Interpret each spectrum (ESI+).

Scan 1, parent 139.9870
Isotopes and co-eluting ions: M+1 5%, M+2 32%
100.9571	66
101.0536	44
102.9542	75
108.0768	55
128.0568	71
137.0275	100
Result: Reads as inorganic or metal-containing ion. A better scan would help confirm this. Retention time: 7.7 min. Collision energy 15.

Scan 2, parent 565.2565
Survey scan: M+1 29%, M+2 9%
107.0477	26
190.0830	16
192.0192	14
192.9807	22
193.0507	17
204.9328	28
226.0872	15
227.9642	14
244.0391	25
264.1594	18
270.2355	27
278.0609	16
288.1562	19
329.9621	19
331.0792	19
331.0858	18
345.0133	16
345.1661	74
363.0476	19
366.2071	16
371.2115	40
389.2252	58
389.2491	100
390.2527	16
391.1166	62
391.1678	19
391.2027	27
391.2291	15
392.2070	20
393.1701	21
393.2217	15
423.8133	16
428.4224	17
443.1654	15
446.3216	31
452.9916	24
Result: Ion formula C27H42NaO11+; adduct and structure open. A better scan would help confirm this. Retention time: 5.8 min. Collision energy 15.

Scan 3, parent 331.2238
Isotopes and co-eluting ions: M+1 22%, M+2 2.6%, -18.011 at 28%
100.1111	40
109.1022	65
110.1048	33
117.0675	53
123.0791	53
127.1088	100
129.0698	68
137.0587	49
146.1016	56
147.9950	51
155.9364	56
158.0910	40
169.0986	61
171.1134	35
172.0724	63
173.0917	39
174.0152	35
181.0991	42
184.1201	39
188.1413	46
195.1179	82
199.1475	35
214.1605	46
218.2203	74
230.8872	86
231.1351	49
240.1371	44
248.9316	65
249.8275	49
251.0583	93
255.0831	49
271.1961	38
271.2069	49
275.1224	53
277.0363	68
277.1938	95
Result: Ion formula C21H31O3+; adduct and structure open. A better scan would help confirm this. Much of the strong signal is not assigned to this ion. Retention time: 5.9 min. Collision energy 15.

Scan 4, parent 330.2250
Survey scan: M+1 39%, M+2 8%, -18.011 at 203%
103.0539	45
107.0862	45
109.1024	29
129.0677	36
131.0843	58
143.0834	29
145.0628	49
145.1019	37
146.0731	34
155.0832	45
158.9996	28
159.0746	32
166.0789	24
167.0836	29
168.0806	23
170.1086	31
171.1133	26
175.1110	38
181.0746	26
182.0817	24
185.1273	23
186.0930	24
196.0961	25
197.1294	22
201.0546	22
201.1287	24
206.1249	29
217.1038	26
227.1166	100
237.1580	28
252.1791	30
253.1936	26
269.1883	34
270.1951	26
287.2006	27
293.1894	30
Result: Ion formula probably C17H32NO5+. A better scan would help confirm this. Much of the strong signal is not assigned to this ion. Retention time: 6.3 min. Collision energy 15.

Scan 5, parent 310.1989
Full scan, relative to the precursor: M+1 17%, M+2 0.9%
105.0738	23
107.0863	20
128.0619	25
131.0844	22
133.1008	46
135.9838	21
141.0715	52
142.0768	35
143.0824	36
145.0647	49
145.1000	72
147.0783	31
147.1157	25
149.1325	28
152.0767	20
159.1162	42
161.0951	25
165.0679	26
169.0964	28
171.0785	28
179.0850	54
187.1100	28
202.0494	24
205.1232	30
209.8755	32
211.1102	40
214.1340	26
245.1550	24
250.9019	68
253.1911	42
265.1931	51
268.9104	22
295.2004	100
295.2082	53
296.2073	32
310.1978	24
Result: Ion formula C17H28NO4+; adduct and structure open. A better scan would help confirm this. Much of the strong signal is not assigned to this ion. Retention time: 5.9 min. Collision energy 15.

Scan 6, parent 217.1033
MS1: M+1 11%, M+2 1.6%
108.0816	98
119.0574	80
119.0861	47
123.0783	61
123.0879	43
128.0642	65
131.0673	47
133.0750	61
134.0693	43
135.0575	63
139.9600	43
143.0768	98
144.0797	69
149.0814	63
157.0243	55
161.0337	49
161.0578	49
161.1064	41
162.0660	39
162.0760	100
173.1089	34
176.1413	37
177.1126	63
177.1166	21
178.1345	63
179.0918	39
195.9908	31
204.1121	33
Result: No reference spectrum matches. No formula scored well. Small ions: 119.0861 C9H11+. Retention time: 10.0 min. Collision energy 15.

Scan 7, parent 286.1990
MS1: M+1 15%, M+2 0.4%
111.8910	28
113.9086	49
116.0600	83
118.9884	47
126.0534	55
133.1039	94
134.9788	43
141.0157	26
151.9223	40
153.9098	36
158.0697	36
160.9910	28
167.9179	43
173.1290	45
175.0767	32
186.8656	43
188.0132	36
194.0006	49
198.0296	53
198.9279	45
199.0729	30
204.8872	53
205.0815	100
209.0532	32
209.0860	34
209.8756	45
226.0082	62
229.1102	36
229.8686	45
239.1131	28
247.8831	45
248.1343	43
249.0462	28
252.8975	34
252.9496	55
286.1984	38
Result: Ion formula probably C15H28NO4+. A better scan would help confirm this. Much of the strong signal is not assigned to this ion. Retention time: 5.5 min. Collision energy 15.

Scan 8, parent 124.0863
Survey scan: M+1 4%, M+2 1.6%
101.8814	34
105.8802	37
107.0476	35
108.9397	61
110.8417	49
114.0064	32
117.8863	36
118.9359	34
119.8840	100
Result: Ion formula C6H10N3+; adduct and structure open. A better scan would help confirm this. Much of the strong signal is not assigned to this ion. Retention time: 9.7 min. Collision energy 15.

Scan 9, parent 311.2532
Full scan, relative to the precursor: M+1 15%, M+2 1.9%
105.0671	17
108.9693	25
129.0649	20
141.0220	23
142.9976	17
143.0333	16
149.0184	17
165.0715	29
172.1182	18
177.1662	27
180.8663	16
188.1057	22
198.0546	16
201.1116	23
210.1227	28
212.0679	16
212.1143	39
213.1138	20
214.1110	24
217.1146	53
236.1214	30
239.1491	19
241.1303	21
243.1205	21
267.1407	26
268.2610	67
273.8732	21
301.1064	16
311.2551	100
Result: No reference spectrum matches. No formula scored well. Small ions: 172.1182 C6H14N5O+. Retention time: 9.3 min. Collision energy 15.

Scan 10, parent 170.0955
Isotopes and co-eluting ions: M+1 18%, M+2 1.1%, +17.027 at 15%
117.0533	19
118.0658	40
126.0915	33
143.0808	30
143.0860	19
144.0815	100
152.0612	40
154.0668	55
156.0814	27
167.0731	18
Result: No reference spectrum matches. No formula scored well. Losses from the precursor: HCN to 143.0860. Small ions: 156.0814 C11H10N+, 144.0815 C10H10N+, 143.0860 C11H11+, 118.0658 C8H8N+. Retention time: 10.0 min. Collision energy 15.

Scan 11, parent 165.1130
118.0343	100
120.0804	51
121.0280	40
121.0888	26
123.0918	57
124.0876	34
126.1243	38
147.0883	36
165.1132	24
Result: Ion formula probably C8H13N4+. This ion alone may not settle the call. The spectrum may be mixed. Retention time: 10.4 min. Collision energy 15.

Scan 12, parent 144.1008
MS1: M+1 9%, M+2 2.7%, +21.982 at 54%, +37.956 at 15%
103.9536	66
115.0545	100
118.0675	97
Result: Ion formula probably C7H14NO2+. Much of the strong signal is not assigned to this ion. Retention time: 10.2 min. Collision energy 15.

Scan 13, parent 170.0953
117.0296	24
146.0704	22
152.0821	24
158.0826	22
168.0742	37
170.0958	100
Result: Ion formula C12H12N+; adduct and structure open. A better scan would help confirm this. The spectrum may be mixed. Retention time: 9.2 min. Collision energy 15.

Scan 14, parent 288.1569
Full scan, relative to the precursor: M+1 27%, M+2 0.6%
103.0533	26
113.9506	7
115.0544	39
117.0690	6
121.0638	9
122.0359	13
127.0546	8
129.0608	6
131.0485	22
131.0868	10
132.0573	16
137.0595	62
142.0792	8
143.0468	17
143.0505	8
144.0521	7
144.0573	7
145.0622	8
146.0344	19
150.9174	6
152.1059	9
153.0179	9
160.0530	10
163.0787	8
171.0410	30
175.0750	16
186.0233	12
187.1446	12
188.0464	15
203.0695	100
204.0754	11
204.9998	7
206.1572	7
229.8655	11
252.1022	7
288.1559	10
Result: Ion formula probably C17H22NO3+. Retention time: 5.9 min. Collision energy 15.
Assigned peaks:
  203.0695: C12H11O3+
  175.0750: C11H11O2+
  152.1059: C9H14NO+
  143.0505: C10H7O+
  137.0595: C8H9O2+
  131.0868: C10H11+
  131.0485: C9H7O+
  127.0546: C10H7+
  121.0638: C8H9O+
  117.0690: C9H9+
  115.0544: C9H7+
  103.0533: C8H7+

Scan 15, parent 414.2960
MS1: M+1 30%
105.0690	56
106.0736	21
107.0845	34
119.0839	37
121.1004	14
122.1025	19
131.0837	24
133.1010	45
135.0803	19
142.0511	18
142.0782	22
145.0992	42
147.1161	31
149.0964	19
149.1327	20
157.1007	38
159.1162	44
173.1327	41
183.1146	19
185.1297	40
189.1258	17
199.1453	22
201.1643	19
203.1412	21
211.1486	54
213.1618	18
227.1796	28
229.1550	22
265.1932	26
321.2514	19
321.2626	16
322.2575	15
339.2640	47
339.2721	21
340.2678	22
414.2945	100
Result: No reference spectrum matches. Formula candidates: C21H40N3O5+ (81% of fragment height). Losses from the precursor: C2H5NO2 to 339.2640. Small ions: 173.1327 C13H17+, 149.1327 C11H17+. Retention time: 6.9 min. Collision energy 15.

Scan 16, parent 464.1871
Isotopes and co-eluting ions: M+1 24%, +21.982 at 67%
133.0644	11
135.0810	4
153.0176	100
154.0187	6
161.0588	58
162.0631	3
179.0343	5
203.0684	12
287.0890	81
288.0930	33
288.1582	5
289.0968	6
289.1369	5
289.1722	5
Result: Ion formula probably C23H30NO9+. A better scan would help confirm this. Retention time: 6.5 min. Collision energy 15.
Assigned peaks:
  288.1582: C17H22NO3+
  179.0343: C9H7O4+
  161.0588: C10H9O2+
  153.0176: C7H5O4+
  133.0644: C9H9O+

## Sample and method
Mass spectrometer: Waters SYNAPT G2-S
